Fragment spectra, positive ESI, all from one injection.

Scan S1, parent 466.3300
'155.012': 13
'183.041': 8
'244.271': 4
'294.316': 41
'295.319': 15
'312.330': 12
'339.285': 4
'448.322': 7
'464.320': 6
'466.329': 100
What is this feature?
A weak lead: LPE O-18:1, C23H48NO6P, [M+H]+. Retention time: 554 s.
Peak assignments: m/z 155.012 C3H8O5P+; m/z 294.316 C20H40N+; m/z 448.322 C23H47NO5P+ (loss of H2O); m/z 466.329 precursor

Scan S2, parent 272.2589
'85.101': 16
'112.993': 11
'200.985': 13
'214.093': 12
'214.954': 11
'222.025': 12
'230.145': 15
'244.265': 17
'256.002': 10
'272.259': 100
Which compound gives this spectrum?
Ion formula C16H34NO2+; adduct and structure open. Retention time: 518 s.

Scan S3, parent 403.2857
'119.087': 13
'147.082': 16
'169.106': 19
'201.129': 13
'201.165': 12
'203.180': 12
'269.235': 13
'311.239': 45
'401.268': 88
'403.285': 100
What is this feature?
Ion formula probably C25H39O4+. Retention time: 569 s.

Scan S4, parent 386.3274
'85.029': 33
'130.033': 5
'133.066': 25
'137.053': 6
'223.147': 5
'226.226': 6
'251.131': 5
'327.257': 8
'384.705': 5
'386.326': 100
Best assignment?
Ion formula probably C22H44NO4+. Class: Fatty Acyls. Retention time: 493 s.
Peak assignments: m/z 85.029 C4H5O2+; m/z 133.066 C9H9O+; m/z 327.257 C19H35O4+ (loss of C3H9N); m/z 386.326 precursor

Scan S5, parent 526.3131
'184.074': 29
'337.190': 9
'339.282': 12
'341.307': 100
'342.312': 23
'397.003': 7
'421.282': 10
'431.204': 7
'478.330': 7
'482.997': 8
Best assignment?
Likely the lipid LPS 18:0 (C24H48NO9P, [M+H]+). Retention time: 529 s.
Peak assignments: m/z 184.074 C5H15NO4P+; m/z 341.307 C21H41O3+

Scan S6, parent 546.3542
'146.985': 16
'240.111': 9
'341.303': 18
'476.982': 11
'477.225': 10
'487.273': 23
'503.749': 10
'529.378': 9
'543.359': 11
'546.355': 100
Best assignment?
Ion formula probably C26H54NNaO7P+. Retention time: 536 s.

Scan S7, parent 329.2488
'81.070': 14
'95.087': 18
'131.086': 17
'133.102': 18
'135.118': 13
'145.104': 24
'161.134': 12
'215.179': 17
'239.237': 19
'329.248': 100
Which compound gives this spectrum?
Ion formula probably C22H33O2+. Retention time: 601 s.

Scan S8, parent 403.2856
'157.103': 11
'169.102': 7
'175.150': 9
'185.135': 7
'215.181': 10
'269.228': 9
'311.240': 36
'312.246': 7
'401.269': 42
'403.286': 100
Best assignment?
Ion formula probably C25H39O4+. Retention time: 570 s.
Candidates for C25H38O4 [M+H]+, with the chance of each: 0.05 fusarielin A, CC=C(C)C1C(C=CC=C(C)C(O)C(C)CO)C2CC3OC3(C)CC2C2OC21C; 0.04 CCC1CC(OC(C)=O)C2(C)CCC3C(CC=C4CC(OC(C)=O)CCC43C)C12; 0.04 CCC(=O)OC1CCC2C3CCC45CC6(O)CC(CC(C6)C4(C)C3CCC12C)O5; 0.87 other
Peak assignments: m/z 157.103 C12H13+; m/z 169.102 C13H13+; m/z 175.150 C13H19+; m/z 185.135 C14H17+; m/z 215.181 C16H23+; m/z 269.228 C20H29+; m/z 311.240 C22H31O+ (loss of C3H8O3); m/z 312.246 C22H32O+•; m/z 403.286 precursor

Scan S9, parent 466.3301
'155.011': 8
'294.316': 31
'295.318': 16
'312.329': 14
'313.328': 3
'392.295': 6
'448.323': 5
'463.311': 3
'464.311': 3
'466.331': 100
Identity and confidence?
A weak lead: LPE O-18:1, C23H48NO6P, [M+H]+. This scan alone may not settle the call. Retention time: 553 s.
Peak assignments: m/z 155.011 C3H8O5P+; m/z 294.316 C20H40N+; m/z 312.329 C20H42NO+; m/z 392.295 C20H43NO4P+ (loss of C3H6O2); m/z 448.323 C23H47NO5P+ (loss of H2O); m/z 466.331 precursor

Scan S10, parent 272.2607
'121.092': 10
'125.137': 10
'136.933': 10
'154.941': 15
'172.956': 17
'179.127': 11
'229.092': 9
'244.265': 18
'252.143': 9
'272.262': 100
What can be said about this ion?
Ion formula C16H34NO2+; adduct and structure open. This scan alone may not settle the call. Retention time: 516 s.

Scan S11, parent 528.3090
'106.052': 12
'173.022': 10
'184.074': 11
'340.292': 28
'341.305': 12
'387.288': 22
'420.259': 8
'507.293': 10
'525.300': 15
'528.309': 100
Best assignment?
Ion formula probably C27H47NO7P+. Retention time: 500 s.

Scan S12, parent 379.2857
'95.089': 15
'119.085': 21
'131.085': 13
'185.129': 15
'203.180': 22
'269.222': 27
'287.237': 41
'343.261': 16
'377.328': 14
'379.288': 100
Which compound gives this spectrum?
Ion formula probably C23H39O4+. Retention time: 570 s.

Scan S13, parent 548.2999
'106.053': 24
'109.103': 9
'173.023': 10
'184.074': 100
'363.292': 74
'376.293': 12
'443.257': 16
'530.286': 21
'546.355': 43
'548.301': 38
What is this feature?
A weak lead: LPS 20:3, C26H46NO9P, [M+H]+. This scan alone may not settle the call. Retention time: 491 s.
Peak assignments: m/z 109.103 C8H13+; m/z 184.074 C5H15NO4P+; m/z 363.292 C23H39O3+; m/z 443.257 C23H40O6P+; m/z 548.301 precursor

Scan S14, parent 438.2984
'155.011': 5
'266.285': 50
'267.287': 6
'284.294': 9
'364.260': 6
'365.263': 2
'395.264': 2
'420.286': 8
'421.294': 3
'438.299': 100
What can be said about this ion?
Likely the lipid LPE O-16:1 (C21H44NO6P, [M+H]+). This scan alone may not settle the call. Retention time: 503 s.
Peak assignments: m/z 155.011 C3H8O5P+; m/z 266.285 C18H36N+; m/z 438.299 precursor

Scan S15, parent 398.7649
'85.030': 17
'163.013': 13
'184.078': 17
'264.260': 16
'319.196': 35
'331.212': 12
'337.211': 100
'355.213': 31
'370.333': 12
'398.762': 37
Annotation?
Fragments with one fitting formula: 85.030 C4H5O2+. Formula: undetermined. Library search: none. Retention time: 559 s.

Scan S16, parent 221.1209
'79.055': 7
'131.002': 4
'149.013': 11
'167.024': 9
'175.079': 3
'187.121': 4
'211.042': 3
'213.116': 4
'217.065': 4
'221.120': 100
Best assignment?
Precursor loses C2H6O to 175.079. Formula: undetermined. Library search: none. Retention time: 570 s.

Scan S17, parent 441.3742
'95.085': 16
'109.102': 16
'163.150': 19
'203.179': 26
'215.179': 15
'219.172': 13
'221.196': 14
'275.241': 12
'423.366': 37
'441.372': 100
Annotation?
Ion formula C30H49O2+; adduct and structure open. Retention time: 550 s.

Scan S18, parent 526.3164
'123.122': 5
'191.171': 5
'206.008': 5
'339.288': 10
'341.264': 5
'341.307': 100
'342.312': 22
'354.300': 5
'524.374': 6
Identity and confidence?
Ion formula C24H49NO9P+; adduct and structure open. Class: Glycerophospholipids. This scan alone may not settle the call. Retention time: 527 s.
Peak assignments: m/z 341.307 C21H41O3+

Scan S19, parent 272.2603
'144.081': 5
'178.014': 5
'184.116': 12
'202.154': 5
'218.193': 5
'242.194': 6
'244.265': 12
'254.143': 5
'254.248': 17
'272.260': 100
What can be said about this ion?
Ion formula probably C16H34NO2+. Retention time: 524 s.

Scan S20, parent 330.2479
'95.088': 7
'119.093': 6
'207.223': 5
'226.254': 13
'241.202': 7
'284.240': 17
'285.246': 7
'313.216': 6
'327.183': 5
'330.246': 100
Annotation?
Ion formula probably C18H36NO2S+. This scan alone may not settle the call. Retention time: 524 s.

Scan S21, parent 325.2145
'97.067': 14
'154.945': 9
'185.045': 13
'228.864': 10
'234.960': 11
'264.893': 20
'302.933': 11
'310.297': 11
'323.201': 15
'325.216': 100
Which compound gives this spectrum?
Ion formula probably C20H30NaO2+. This ion alone may not settle the call. Retention time: 582 s.

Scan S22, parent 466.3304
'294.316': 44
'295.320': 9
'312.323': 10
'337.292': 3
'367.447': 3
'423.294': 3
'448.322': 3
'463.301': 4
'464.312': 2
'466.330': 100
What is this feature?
Likely the lipid LPE O-18:1 (C23H48NO6P, [M+H]+). Retention time: 551 s.
Peak assignments: m/z 294.316 C20H40N+; m/z 448.322 C23H47NO5P+ (loss of H2O); m/z 466.330 precursor

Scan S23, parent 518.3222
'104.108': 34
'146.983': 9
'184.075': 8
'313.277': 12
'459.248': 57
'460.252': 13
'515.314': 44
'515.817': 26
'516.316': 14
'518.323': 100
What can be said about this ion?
Likely the lipid LPC 16:0 (C24H50NO7P, [M+Na]+). Retention time: 496 s.
Peak assignments: m/z 104.108 C5H14NO+; m/z 146.983 C2H5NaO4P+; m/z 313.277 C19H37O3+; m/z 459.248 C21H41NaO7P+ (loss of C3H9N); m/z 518.323 precursor

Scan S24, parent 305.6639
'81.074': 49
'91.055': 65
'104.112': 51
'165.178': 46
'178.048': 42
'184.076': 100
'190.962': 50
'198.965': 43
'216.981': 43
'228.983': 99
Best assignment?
Fragments with one fitting formula: 91.055 C7H7+. Possible markers: 91.055 (benzyl or tropylium). Formula: undetermined. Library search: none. Retention time: 515 s.

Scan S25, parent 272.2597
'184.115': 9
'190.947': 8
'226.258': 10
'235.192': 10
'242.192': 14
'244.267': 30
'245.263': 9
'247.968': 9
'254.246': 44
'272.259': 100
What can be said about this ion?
Ion formula probably C16H34NO2+. Retention time: 526 s.

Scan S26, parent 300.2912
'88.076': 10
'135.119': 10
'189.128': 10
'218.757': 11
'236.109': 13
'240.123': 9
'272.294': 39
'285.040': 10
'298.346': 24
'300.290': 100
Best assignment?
C18H38NO2+; most likely C18H37NO2 as [M+H]+. No structure assigned. Retention time: 585 s.

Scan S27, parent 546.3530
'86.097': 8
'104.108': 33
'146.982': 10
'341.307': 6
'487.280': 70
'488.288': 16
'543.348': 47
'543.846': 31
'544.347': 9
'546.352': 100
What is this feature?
Precursor loses C3H9N to 487.280. Fragments with one fitting formula: 104.108 C5H14NO+, 86.097 C5H12N+. Possible markers: 104.108 (choline). Formula: undetermined. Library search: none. Retention time: 544 s.

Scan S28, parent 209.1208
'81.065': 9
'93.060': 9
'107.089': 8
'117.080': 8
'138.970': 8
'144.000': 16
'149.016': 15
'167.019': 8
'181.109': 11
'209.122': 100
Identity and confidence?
Formula: undetermined. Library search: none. Retention time: 577 s.

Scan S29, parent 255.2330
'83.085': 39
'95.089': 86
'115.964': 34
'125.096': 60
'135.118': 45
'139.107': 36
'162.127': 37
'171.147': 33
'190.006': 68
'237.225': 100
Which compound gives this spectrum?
Ion formula probably C16H31O2+. Much of the strong signal is not assigned to this ion. Retention time: 600 s.

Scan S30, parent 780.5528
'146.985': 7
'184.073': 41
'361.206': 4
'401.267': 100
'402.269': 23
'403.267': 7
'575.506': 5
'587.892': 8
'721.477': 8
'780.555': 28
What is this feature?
C44H79NO8P+; most likely C44H78NO8P as [M+H]+. No structure assigned. Class: Glycerophospholipids. Retention time: 574 s.
Peak assignments: m/z 146.985 C4H4O4P+; m/z 184.073 C5H15NO4P+; m/z 401.267 C18H42O7P+; m/z 403.267 C28H35O2+; m/z 575.506 C37H67O4+; m/z 780.555 precursor

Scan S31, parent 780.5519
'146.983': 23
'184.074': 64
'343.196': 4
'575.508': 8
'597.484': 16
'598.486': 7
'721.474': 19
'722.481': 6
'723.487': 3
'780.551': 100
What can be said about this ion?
Ion formula probably C42H80NNaO8P+. Class: Glycerophospholipids. Retention time: 611 s.
Peak assignments: m/z 146.983 C2H5NaO4P+; m/z 722.481 C38H70NNaO8P+ (loss of C4H10); m/z 780.551 precursor

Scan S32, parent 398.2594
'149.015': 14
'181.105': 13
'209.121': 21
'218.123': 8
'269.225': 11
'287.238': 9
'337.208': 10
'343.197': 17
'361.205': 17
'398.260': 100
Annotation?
Formula: undetermined. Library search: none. Retention time: 576 s.

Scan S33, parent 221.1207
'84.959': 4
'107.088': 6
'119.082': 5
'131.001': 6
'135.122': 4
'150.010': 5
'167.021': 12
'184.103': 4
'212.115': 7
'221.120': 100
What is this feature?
Precursor loses C3H2O3 to 135.122. Formula: undetermined. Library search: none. Retention time: 571 s.

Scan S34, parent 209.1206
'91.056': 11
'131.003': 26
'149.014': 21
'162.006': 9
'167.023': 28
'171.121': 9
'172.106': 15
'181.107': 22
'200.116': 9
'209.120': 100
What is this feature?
Formula: undetermined. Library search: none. Retention time: 575 s.

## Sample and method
Sample origin: Mus musculus
Acquired on: maXis
Preparation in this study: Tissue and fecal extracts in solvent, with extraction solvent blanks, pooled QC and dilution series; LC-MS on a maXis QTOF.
Material: placenta
Treatment: saline control
Title: CalTech murine model autism study
